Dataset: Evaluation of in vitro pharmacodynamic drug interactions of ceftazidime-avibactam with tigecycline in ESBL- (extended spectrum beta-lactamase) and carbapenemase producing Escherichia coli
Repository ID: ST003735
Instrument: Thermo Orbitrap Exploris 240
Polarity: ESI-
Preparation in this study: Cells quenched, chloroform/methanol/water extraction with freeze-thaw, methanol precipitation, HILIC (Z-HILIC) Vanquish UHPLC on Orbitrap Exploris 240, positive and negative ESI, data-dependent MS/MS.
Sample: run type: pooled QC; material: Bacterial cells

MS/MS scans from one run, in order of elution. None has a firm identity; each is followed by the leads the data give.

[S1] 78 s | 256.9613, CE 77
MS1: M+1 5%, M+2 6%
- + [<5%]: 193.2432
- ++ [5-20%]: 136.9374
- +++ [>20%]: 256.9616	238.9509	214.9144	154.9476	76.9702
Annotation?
Reads as inorganic or metal-containing ion. Confidence 0.80.

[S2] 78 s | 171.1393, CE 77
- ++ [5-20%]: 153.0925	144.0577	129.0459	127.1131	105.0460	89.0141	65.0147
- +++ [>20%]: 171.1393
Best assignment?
C10H19O2-; most likely C10H20O2 as [M-H]-. No structure assigned. The spectrum may be mixed.

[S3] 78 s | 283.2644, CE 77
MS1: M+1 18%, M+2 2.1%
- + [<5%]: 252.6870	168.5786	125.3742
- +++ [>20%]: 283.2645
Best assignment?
Composition C18H35O2-; not identified further. A better scan would help confirm this.

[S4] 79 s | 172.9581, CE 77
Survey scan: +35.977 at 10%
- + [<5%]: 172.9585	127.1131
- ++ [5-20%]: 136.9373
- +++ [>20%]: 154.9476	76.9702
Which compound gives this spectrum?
Tentative composition C2H5O5S2-. A better scan would help confirm this. Confidence 0.75.
Peaks: 76.9702: CHO2S- (loss of CH4O3S); 136.9373: C2HO3S2- (loss of 2 H2O); 154.9476: C2H3O4S2- (loss of H2O); 172.9585: C2H5O5S2- (precursor)

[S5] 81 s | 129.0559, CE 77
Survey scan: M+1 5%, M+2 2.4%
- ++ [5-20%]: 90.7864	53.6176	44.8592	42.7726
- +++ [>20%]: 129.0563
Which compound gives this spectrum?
Composition C6H9O3-; not identified further. A better scan would help confirm this.

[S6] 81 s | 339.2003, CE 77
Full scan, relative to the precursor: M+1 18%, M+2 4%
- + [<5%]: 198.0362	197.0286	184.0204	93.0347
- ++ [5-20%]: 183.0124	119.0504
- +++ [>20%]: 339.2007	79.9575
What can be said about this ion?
Reads as calcium adduct ion (CaC13H35N2O3S-). Confidence 0.50.

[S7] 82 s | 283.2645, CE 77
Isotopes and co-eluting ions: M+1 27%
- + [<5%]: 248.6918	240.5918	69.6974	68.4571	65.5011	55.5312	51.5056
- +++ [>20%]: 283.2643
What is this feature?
Tentative composition C18H35O2-. A better scan would help confirm this.

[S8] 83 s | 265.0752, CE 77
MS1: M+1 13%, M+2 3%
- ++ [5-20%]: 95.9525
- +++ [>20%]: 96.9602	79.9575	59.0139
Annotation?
Tentative composition C10H17O6S-. Confidence 0.72.
Peaks: 59.0139: C2H3O2-; 96.9602: HO4S-

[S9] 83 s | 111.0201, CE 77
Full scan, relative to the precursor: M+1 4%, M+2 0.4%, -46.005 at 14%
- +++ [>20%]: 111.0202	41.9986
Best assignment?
Composition C4H3N2O2-; not identified further. A better scan would help confirm this. Confidence 0.98.
Peaks: 41.9986: CNO- (loss of C3H3NO); 111.0202: C4H3N2O2- (precursor)

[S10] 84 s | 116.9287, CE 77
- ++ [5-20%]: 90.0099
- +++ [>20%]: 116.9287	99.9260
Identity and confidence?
Reads as inorganic or metal-containing ion. Confidence 0.65.

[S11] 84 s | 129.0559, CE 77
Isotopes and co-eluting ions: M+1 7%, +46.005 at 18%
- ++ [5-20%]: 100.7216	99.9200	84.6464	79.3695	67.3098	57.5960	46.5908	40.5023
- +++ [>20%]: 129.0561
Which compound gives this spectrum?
Composition C6H9O3-; not identified further. A better scan would help confirm this.

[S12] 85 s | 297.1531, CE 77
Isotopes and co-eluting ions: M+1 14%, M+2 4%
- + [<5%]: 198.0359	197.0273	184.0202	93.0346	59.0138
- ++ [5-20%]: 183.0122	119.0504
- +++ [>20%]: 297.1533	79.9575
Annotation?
Tentatively 4-decan-3-ylbenzenesulfonic acid, CCCCCCCC(CC)c1ccc(S(=O)(=O)O)cc1 or a related isomer (C16H26O3S, [M-H]-). Likely class: Benzene and substituted derivatives. Confidence 0.51.
Candidates for C16H26O3S [M-H]-, with the chance of each: 0.26 4-decan-3-ylbenzenesulfonic acid, CCCCCCCC(CC)c1ccc(S(=O)(=O)O)cc1; 0.13 4-decan-5-ylbenzenesulfonic acid, CCCCCC(CCCC)c1ccc(S(=O)(=O)O)cc1; 0.10 C10-LAS, CCCCCCC(CCC)c1ccc(S(=O)(=O)O)cc1; 0.09 4-decan-2-ylbenzenesulfonic acid, CCCCCCCCC(C)c1ccc(S(=O)(=O)O)cc1; 0.42 something else
Peaks: 93.0346: C6H5O-; 119.0504: C8H7O-; 183.0122: C8H7O3S-; 184.0202: C8H8O3S-•; 197.0273: C9H9O3S-; 297.1533: C16H25O3S- (precursor)

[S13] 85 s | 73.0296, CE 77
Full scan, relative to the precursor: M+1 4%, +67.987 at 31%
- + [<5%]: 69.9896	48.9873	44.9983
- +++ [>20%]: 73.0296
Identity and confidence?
Composition C3H5O2-; not identified further.

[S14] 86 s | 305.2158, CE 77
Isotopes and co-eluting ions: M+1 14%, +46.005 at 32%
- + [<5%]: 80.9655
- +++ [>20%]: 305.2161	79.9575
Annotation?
C16H33O3S-; most likely C16H34O3S as [M-H]-. No structure assigned. Confidence 0.78.
Candidates for C16H34O3S [M-H]-, with the chance of each: 0.47 1-Hexadecanesulfonic acid, CCCCCCCCCCCCCCCCS(=O)(=O)O; 0.05 2-methylpentadecane-3-sulfonic acid, CCCCCCCCCCCCC(C(C)C)S(=O)(=O)O; 0.03 2-ethyltetradecane-1-sulfonic acid, CCCCCCCCCCCCC(CC)CS(=O)(=O)O; 0.45 something else
Peaks: 80.9655: HO3S-; 305.2161: C16H33O3S- (precursor)

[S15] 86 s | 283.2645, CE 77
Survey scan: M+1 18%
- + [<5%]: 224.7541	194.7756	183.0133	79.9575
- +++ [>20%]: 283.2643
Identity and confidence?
Composition C18H35O2-; not identified further.
